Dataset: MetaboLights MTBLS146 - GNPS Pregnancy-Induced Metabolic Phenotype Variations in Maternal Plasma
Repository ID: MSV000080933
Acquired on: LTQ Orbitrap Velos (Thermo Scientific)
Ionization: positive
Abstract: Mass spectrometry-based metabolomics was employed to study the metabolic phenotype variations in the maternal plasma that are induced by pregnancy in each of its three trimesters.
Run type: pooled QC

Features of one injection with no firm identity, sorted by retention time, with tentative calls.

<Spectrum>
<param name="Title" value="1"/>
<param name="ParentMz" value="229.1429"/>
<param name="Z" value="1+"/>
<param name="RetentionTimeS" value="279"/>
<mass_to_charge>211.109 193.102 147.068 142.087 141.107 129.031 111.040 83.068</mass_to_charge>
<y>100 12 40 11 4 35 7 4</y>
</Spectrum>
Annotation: Ion formula probably C12H21O4+. A better scan would help confirm this. Some main peaks are unassigned, so the spectrum may be mixed.

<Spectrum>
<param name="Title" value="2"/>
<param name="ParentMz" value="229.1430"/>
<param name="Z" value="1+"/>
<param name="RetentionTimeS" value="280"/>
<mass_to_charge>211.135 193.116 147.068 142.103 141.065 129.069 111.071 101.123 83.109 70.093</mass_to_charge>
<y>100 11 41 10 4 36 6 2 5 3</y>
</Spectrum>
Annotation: Ion C12H21O4+, likely [M+H]+ of C12H20O4; structure open. (p = 0.72).
Assigned peaks: 129.069 = C10H9+; 211.135 = C12H19O3+ loss of H2O

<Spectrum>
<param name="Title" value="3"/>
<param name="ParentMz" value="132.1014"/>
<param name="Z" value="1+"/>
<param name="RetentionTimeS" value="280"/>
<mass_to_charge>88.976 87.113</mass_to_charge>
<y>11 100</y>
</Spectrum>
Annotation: Ion formula probably C6H14NO2+. A better scan would help confirm this. Some main peaks are unassigned, so the spectrum may be mixed.

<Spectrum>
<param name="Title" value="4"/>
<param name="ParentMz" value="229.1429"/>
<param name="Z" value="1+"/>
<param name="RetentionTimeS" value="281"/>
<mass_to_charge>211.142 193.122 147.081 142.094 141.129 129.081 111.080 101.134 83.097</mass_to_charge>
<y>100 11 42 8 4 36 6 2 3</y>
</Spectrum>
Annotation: Ion C12H21O4+, likely [M+H]+ of C12H20O4; structure open. Some main peaks are unassigned, so the spectrum may be mixed.

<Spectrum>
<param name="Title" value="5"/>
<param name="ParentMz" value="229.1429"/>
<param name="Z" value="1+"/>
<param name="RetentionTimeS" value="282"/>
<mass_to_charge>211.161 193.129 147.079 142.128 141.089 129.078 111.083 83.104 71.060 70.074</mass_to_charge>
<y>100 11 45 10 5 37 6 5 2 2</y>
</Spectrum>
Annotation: The ion is C12H21O4+. A better scan would help confirm this. Some main peaks are unassigned, so the spectrum may be mixed.

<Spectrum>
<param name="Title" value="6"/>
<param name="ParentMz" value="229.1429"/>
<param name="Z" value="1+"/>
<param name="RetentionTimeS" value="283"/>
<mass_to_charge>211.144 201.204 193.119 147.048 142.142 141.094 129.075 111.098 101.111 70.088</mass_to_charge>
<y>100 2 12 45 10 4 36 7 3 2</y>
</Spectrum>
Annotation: Ion formula probably C12H21O4+. Some main peaks are unassigned, so the spectrum may be mixed.

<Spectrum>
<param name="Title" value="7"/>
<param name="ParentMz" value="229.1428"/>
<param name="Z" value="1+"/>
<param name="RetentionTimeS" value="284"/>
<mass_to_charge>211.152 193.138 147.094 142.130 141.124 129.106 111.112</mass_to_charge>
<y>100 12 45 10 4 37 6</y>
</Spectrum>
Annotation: Ion formula probably C12H21O4+. A better scan would help confirm this. Some main peaks are unassigned, so the spectrum may be mixed.

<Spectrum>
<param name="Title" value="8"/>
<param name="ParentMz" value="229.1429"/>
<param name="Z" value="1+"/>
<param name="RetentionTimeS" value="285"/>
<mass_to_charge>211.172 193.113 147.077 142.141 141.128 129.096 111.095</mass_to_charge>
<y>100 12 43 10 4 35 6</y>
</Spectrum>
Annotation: Ion formula probably C12H21O4+. A better scan would help confirm this. Some main peaks are unassigned, so the spectrum may be mixed.

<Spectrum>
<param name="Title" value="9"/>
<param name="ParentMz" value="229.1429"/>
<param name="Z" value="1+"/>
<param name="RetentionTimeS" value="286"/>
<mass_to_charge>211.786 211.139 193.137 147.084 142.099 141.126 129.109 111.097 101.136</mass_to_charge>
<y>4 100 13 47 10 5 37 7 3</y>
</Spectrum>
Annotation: Ion formula probably C12H21O4+. A better scan would help confirm this. Some main peaks are unassigned, so the spectrum may be mixed.

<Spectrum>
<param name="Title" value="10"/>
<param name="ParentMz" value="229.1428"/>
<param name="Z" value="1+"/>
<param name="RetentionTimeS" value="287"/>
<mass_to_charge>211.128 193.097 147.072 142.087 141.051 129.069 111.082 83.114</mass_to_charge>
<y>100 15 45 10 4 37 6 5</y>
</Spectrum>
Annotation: Ion C12H21O4+, likely [M+H]+ of C12H20O4; structure open. Some main peaks are unassigned, so the spectrum may be mixed.

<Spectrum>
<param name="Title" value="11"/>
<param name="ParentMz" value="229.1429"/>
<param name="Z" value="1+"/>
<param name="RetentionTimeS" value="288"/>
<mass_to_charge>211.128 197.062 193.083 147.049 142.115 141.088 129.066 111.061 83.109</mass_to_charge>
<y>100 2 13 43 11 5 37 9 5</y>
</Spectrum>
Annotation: Ion formula probably C12H21O4+. A better scan would help confirm this. Some main peaks are unassigned, so the spectrum may be mixed.

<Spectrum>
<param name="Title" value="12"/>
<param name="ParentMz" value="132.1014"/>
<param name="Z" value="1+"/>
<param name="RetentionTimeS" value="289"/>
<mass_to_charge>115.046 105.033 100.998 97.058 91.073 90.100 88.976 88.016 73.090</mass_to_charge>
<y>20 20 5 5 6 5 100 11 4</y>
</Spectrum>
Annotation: Ion formula probably C6H14NO2+. A better scan would help confirm this. Some main peaks are unassigned, so the spectrum may be mixed.

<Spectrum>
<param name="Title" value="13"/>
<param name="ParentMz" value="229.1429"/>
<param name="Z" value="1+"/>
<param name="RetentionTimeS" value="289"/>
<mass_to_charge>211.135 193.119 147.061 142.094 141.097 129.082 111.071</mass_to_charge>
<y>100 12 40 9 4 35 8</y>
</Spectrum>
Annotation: Ion C12H21O4+, likely [M+H]+ of C12H20O4; structure open.

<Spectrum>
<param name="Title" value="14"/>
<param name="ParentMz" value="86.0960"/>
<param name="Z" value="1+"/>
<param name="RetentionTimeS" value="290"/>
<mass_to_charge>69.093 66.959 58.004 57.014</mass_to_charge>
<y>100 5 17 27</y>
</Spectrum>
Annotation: Ion formula probably C5H12N+. A better scan would help confirm this. Some main peaks are unassigned, so the spectrum may be mixed.

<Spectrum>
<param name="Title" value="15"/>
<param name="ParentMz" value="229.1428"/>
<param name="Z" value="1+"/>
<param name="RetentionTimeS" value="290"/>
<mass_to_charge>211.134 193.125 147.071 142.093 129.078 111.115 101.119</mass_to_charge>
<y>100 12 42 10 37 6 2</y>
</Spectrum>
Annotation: Ion formula probably C12H21O4+. A better scan would help confirm this. (p = 0.85).
Assigned peaks: 211.134 = C12H19O3+ loss of H2O
